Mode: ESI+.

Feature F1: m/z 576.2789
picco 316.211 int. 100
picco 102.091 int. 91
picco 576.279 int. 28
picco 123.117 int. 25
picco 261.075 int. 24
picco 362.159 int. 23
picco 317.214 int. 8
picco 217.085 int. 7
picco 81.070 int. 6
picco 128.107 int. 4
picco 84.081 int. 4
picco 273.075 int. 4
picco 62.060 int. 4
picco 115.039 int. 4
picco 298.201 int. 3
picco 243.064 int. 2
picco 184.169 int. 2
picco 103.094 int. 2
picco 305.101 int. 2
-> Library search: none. Candidate ion formulas, none certain: C30H42NO10+ (score 0.85, explains 91%). If C30H42NO10+: peaks explained: 362.159 C19H24NO6+, 316.211 C16H30NO5+, 273.075 C15H13O5+, 261.075 C14H13O5+, 217.085 C13H13O3+, 123.117 C9H15+, 81.070 C6H9+. Eluted at 250 s.

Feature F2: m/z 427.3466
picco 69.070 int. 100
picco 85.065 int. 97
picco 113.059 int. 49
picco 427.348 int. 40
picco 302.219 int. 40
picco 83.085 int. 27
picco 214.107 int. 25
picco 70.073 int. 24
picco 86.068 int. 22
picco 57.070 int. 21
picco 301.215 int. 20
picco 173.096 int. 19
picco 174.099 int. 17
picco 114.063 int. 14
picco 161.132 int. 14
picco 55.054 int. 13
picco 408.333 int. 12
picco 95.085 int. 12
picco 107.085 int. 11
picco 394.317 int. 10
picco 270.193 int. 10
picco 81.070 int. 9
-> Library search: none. No formula scored well. Low-mass fragments fit 161.132 C12H17+, 113.059 C6H9O2+, 107.085 C8H11+, 95.085 C7H11+, 85.065 C5H9O+, 83.085 C6H11+, 81.070 C6H9+, 69.070 C5H9+, 57.070 C4H9+, 55.054 C4H7+. Eluted at 593 s.

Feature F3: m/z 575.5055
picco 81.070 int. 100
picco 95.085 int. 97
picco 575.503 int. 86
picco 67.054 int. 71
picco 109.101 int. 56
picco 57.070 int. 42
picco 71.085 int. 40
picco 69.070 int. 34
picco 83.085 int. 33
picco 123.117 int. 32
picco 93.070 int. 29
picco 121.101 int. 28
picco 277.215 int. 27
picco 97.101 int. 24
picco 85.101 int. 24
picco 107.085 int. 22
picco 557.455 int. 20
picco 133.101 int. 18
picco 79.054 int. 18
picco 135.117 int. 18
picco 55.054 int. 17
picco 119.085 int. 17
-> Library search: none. Candidate ion formulas, none certain: C34H71O4S+ (score 0.33, explains 96%). Low-mass fragments fit 135.117 C10H15+, 133.101 C10H13+, 123.117 C9H15+, 119.085 C9H11+, 109.101 C8H13+, 107.085 C8H11+, 97.101 C7H13+, 95.085 C7H11+, 93.070 C7H9+, 85.101 C6H13+, 83.085 C6H11+, 81.070 C6H9+, 79.054 C6H7+, 71.085 C5H11+, 69.070 C5H9+, 67.054 C5H7+, 57.070 C4H9+, 55.054 C4H7+. Eluted at 532 s.

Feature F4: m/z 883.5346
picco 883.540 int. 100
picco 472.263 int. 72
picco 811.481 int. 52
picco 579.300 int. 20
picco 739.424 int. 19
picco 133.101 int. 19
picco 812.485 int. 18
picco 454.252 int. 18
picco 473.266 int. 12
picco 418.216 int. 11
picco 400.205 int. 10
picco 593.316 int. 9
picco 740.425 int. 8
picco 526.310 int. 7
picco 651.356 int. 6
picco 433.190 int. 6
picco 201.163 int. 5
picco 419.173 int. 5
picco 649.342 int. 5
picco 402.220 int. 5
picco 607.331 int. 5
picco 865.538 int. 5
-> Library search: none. No formula scored well. Low-mass fragments fit 133.101 C10H13+. Eluted at 460 s.

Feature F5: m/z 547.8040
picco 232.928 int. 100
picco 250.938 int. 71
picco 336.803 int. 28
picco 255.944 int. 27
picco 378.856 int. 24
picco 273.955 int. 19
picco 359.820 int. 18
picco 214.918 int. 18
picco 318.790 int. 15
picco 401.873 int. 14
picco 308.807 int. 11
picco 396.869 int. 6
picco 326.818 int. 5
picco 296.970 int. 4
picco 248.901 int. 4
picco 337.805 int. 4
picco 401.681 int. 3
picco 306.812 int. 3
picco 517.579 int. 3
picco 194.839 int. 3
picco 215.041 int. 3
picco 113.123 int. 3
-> Reads as inorganic or metal-containing ion. (p = 0.80). Eluted at 736 s.

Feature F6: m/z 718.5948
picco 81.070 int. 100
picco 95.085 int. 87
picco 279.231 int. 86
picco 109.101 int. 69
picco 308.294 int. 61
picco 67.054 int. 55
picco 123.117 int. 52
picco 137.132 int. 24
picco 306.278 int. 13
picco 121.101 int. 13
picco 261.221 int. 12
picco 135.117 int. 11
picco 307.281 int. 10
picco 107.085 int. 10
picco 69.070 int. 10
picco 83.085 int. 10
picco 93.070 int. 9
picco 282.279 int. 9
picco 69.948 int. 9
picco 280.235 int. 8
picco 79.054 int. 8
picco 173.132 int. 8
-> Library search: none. Candidate ion formulas, none certain: C44H80NO6+ (score 0.37, explains 91%). Low-mass fragments fit 173.132 C13H17+, 137.132 C10H17+, 135.117 C10H15+, 123.117 C9H15+, 109.101 C8H13+, 107.085 C8H11+, 95.085 C7H11+, 93.070 C7H9+, 83.085 C6H11+, 81.070 C6H9+, 79.054 C6H7+, 69.070 C5H9+, 67.054 C5H7+. Eluted at 660 s.

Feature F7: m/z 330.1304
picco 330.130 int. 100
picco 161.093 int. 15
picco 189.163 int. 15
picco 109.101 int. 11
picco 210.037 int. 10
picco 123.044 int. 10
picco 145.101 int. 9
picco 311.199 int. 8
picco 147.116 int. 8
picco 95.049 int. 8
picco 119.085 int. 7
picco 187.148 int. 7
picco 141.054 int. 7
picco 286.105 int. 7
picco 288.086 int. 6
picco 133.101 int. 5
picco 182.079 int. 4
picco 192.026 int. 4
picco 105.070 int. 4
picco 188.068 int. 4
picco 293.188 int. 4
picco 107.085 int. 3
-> Tentative composition C16H21NNaO5+. (p = 0.81). Eluted at 233 s.
Peaks:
95.049: C6H7O+
105.070: C8H9+
107.085: C8H11+
109.101: C8H13+
119.085: C9H11+
123.044: C7H7O2+
133.101: C10H13+
141.054: C7H9O3+
145.101: C11H13+
147.116: C11H15+
161.093: C9H14NaO+
182.079: C7H13NNaO3+
187.148: C14H19+
188.068: C9H11NNaO2+
189.163: C14H21+
192.026: C7H7NNaO4+
210.037: C7H9NNaO5+
286.105: C14H17NNaO4+ (loss of C2H4O)
330.130: precursor

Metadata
Source: Alternaria
MS platform: Q Exactive
Extract: ethyl acetate
Time: 3 weeks
Method: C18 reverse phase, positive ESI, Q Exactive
Material: fungal culture extract
Data set: Chemical and Genetic Fungal Diversity
Keywords: LCMS, ALTERNARIA
